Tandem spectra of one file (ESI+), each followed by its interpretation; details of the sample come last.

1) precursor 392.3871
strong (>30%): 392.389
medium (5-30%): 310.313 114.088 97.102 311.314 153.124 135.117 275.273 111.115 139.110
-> Ion formula C26H50NO+; adduct and structure open. A better scan would help confirm this. RT = 8.9 min

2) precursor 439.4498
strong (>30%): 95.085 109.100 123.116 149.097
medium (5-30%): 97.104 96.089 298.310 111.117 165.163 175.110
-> Ranked ion formulas (unconfirmed): C29H59O2+ (score 0.52, explains 47%). Top candidate: [M+H]+ of C29H58O2. Under C29H59O2+: peaks explained: 165.163 C12H21+, 123.116 C9H15+, 111.117 C8H15+, 109.100 C8H13+, 95.085 C7H11+. RT = 9.1 min

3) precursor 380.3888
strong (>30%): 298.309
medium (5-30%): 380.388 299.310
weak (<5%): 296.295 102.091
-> C25H50NO+; most likely C25H49NO as [M+H]+. No structure assigned. (p = 0.71). RT = 9.1 min.
Annotated peaks: 296.295 C19H38NO+ (C6H12 lost); 298.309 C19H40NO+ (C6H10 lost); 380.388 precursor

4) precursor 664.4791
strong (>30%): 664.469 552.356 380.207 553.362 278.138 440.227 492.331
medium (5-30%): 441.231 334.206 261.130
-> Ranked ion formulas (unconfirmed): C35H70NO8S+ (score 0.10, explains 83%). RT = 9.1 min

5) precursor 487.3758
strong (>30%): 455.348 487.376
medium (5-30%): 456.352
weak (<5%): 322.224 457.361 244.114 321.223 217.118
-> Neutral losses: CH4O to 455.348. Ranked ion formulas (unconfirmed): C26H51N2O6+ (score 0.20, explains 73%). RT = 9.1 min

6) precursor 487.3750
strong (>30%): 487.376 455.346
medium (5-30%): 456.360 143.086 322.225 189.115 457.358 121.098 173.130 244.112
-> Neutral losses: CH4O to 455.346. Low-mass fragments fit 143.086 C11H11+. RT = 9.1 min

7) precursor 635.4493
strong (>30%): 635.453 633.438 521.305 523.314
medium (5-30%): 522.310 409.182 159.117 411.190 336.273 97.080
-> Low-mass fragments fit 159.117 C12H15+. RT = 9.3 min

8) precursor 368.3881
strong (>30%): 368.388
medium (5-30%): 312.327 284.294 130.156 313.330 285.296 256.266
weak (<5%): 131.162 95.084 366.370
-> Tentative composition C24H50NO+. A better scan would help confirm this. RT = 9.3 min

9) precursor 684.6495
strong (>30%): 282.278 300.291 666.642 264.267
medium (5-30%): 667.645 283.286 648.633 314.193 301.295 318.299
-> C42H86NO5+; most likely C42H85NO5 as [M+H]+. No structure assigned. (p = 0.95). RT = 9.4 min.
Annotated peaks: 264.267 C18H34N+; 282.278 C18H36NO+; 300.291 C18H38NO2+; 318.299 C18H40NO3+; 648.633 C42H82NO3+ (2 H2O lost); 666.642 C42H84NO4+ (H2O lost)

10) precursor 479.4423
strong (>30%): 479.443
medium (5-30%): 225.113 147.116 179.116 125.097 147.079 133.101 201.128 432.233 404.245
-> Low-mass fragments fit 133.101 C10H13+, 125.097 C8H13O+. RT = 9.4 min

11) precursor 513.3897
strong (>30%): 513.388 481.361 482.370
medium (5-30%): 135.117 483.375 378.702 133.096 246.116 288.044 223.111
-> Neutral losses: CH4O to 481.361. Low-mass fragments fit 135.117 C10H15+, 133.096 C5H13N2O2+. Ranked ion formulas (unconfirmed): C28H53N2O6+ (score 0.14, explains 55%). RT = 9.5 min

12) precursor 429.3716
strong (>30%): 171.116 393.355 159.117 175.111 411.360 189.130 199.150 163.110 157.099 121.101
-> C29H49O2+; most likely C29H48O2 as [M+H]+. No structure assigned. (p = 0.82). RT = 9.6 min.
Annotated peaks: 121.101 C9H13+; 159.117 C12H15+; 163.110 C11H15O+; 171.116 C13H15+; 175.111 C12H15O+; 393.355 C29H45+ (2 H2O lost); 411.360 C29H47O+ (H2O lost)

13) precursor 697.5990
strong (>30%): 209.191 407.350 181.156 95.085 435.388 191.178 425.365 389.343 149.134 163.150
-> Low-mass fragments fit 149.134 C11H17+. RT = 9.7 min

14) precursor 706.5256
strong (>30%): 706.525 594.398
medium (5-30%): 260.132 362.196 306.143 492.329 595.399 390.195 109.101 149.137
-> Low-mass fragments fit 109.101 C8H13+. RT = 9.8 min

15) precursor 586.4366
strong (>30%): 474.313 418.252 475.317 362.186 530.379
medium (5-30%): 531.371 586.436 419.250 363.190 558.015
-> C36H61NO3P+; most likely C36H60NO3P as [M+H]+. No structure assigned. Class: Benzene and substituted derivatives. (p = 0.79). RT = 9.8 min.
Possible structures for C36H60NO3P [M+H]+ (probability): 0.11 CCCCN(CCCC)P(=O)(Oc1ccc(C(C)(C)C)cc1C(C)(C)C)Oc1ccc(C(C)(C)C)cc1C(C)(C)C (in silico); 0.03 CC(C)(C)c1cc(C(C)(C)C)c(OP(N)(=O)Oc2c(C(C)(C)C)cc(C(C)(C)C)cc2C(C)(C)C)c(C(C)(C)C)c1 (in silico); 0.86 none of these
Annotated peaks: 362.186 C20H29NO3P+; 418.252 C24H37NO3P+; 474.313 C28H45NO3P+; 530.379 C32H53NO3P+ (C4H8 lost); 586.436 precursor

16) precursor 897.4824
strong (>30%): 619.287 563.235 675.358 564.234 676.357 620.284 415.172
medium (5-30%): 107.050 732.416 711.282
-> Tentative composition C53H69O12+. (p = 0.57). RT = 9.8 min.
Possible structures for C53H68O12 [M+H]+ (probability): 0.14 CC(C)(C)c1cc(CCC(=O)OCC(COC(=O)CCc2ccc(O)cc2)(COC(=O)CCc2ccc(O)cc2)COC(=O)CCc2cc(C(C)(C)C)c(O)c(C(C)(C)C)c2)ccc1O (in silico); 0.86 none of these
Annotated peaks: 107.050 C7H7O+; 619.287 C36H43O9+; 675.358 C40H51O9+; 711.282 C41H43O11+

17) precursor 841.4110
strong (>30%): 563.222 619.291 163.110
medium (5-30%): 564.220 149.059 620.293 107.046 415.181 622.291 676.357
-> Tentative composition C49H61O12+. A better scan would help confirm this. RT = 9.8 min

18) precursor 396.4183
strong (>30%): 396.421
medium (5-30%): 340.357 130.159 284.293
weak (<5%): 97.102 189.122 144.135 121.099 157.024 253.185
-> [M+H]+ of C26H53NO; a weak lead is amylamine-C21:0, CCCCCCCCCCCCCCCCCCCCC(=O)NCCCCC or something close to it. Class: Fatty Acyls. A better scan would help confirm this. (p = 0.67). RT = 9.8 min.
Annotated peaks: 97.102 C7H13+; 130.159 C8H20N+; 284.293 C18H38NO+; 340.357 C22H46NO+ (C4H8 lost); 396.421 precursor

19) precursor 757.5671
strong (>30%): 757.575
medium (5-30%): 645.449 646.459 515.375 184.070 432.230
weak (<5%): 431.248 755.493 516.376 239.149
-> Unassigned. RT = 10.0 min

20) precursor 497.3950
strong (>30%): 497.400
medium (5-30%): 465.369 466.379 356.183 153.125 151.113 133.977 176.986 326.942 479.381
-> Neutral losses: CH4O to 465.369. Low-mass fragments fit 151.113 C10H15O+. RT = 10.1 min

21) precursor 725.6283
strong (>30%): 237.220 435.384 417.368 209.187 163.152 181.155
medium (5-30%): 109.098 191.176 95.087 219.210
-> Not annotated. RT = 10.2 min

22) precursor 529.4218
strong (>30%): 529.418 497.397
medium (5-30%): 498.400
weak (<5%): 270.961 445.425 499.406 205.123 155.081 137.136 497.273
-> Neutral losses: CH4O to 497.397. Ranked ion formulas (unconfirmed): C29H57N2O6+ (score 0.12, explains 65%). RT = 10.2 min

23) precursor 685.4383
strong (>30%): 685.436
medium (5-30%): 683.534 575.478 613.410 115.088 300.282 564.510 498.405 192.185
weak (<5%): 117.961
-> Ion formula C42H63NaO4P+; adduct and structure open. Another ion of the same compound would help confirm this. RT = 10.3 min

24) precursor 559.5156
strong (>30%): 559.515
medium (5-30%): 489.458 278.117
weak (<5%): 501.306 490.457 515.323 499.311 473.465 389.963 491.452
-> Tentative composition C34H68N2NaO2+. Another ion of the same compound would help confirm this. RT = 10.4 min

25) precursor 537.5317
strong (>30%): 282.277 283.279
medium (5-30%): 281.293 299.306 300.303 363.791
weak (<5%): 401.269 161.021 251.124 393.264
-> [M+H]+ of C34H68N2O2; a weak lead is N-[2-(hexadecanoylamino)ethyl]hexadecanamide, CCCCCCCCCCCCCCCC(=O)NCCNC(=O)CCCCCCCCCCCCCCC or something close to it. Class: Fatty Acyls. A better scan would help confirm this. (p = 0.64). RT = 10.4 min.
Possible structures for C34H68N2O2 [M+H]+ (probability): 0.64 N-[2-(hexadecanoylamino)ethyl]hexadecanamide, CCCCCCCCCCCCCCCC(=O)NCCNC(=O)CCCCCCCCCCCCCCC; 0.36 none of these
Annotated peaks: 281.293 C18H37N2+; 282.277 C18H36NO+; 299.306 C18H39N2O+

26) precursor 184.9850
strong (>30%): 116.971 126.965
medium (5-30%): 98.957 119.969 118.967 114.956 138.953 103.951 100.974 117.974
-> Reads as inorganic or metal-containing ion. (p = 0.80). RT = 11.0 min

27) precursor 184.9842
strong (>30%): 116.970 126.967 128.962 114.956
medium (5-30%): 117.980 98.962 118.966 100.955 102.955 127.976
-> Reads as inorganic or metal-containing ion. (p = 0.80). RT = 11.4 min

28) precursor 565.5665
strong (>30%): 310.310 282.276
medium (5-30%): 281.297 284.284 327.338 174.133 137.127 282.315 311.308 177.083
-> [M+H]+ of C36H72N2O2; a weak lead is N-[2-(hexadecanoylamino)ethyl]octadecanamide, CCCCCCCCCCCCCCCCCC(=O)NCCNC(=O)CCCCCCCCCCCCCCC or something close to it. A better scan would help confirm this. (p = 0.69). RT = 11.5 min.
Possible structures for C36H72N2O2 [M+H]+ (probability): 0.69 N-[2-(hexadecanoylamino)ethyl]octadecanamide, CCCCCCCCCCCCCCCCCC(=O)NCCNC(=O)CCCCCCCCCCCCCCC; 0.31 none of these
Annotated peaks: 281.297 C18H37N2+; 282.315 C19H40N+; 310.310 C20H40NO+; 311.308 C19H39N2O+; 327.338 C20H43N2O+

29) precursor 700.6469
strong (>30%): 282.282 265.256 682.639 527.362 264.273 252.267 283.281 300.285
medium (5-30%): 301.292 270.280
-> Ion formula C42H86NO6+; adduct and structure open. Some main peaks are unassigned, so the spectrum may be mixed. RT = 11.6 min

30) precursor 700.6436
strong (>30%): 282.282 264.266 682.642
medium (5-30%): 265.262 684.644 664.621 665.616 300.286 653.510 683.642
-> Ion formula C42H86NO6+; adduct and structure open. RT = 11.6 min

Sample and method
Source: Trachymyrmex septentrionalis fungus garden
Instrument: maXis
Preparation in this study: Fungus gardens extracted with dichloromethane:methanol 2:1; UltiMate 3000 UPLC, Kinetex C18 1.7 um 50x2.1 mm column, maXis Q-TOF, ESI positive.
Extract: dichloromethane-methanol 2:1
Material: fungus garden
Latitude and longitude as deposited: 34.92 N, 79.35 W
Method: reverse phase C18, ESI positive, maXis Q-TOF
Dataset: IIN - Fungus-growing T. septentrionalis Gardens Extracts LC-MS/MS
